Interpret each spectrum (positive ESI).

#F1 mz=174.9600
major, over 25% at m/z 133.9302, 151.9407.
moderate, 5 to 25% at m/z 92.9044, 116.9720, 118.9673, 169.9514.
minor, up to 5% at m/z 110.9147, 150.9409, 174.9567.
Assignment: Likely inorganic or metal-containing ion. Estimated probability 0.80. Eluted at 11.9 min.

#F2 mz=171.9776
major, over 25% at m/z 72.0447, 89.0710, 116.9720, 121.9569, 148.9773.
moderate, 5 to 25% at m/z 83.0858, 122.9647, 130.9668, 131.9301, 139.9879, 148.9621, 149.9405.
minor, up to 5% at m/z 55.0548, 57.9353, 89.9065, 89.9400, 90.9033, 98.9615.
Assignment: Likely inorganic or metal-containing ion. Estimated probability 0.80. Eluted at 8.0 min.

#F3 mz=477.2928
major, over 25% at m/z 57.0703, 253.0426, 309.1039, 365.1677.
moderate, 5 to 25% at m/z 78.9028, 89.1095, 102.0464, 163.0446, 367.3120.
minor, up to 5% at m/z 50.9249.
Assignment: Assigned ions: 365.1677 C20H27FO3P+, 309.1039 C16H19FO3P+, 57.0703 C4H9+. Ion formula probably C28H43FO3P+. Estimated probability 0.62. Eluted at 9.5 min.
Structure candidates for C28H42FO3P [M+H]+, most likely first: 0.49 CC(C)(C)c1ccc(OP(=O)(F)Oc2ccc(C(C)(C)C)cc2C(C)(C)C)c(C(C)(C)C)c1 | 0.51 not listed

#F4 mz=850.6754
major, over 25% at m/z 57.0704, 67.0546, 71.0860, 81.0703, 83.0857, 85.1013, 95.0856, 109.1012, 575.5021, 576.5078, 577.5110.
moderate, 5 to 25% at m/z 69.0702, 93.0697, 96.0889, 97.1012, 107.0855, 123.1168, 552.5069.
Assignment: Probably HexCer 42:1;O3, C48H93NO9, as [M+Na]+. A better scan would help confirm this. Estimated probability 0.73. Eluted at 9.7 min.

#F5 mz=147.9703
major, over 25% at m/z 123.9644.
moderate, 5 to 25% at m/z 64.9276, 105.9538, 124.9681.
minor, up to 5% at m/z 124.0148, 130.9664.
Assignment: Likely inorganic or metal-containing ion. Estimated probability 0.80. Eluted at 12.0 min.

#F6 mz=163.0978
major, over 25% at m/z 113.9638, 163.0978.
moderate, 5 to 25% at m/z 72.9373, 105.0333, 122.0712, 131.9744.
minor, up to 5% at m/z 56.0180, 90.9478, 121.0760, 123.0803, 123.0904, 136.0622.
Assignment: Ion formula probably C8H11N4+. This spectrum alone may not be enough to confirm it. Eluted at 9.4 min.

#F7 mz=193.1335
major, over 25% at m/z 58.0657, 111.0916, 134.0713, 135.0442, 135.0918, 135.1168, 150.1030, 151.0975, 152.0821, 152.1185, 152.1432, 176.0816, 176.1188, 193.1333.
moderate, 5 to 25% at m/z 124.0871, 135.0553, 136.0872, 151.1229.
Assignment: Neutral losses: C2H2O to 151.1229. Ion C11H17N2O+, likely [M+H]+ of C11H16N2O; structure open. Eluted at 11.8 min.

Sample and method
Source: Mus musculus
Mass spectrometer: Q Exactive
Preparation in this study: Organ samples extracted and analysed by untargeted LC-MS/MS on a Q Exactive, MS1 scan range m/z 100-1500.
Sample: sex: female
Data set: ABX 3D Mouse Plates 22-28
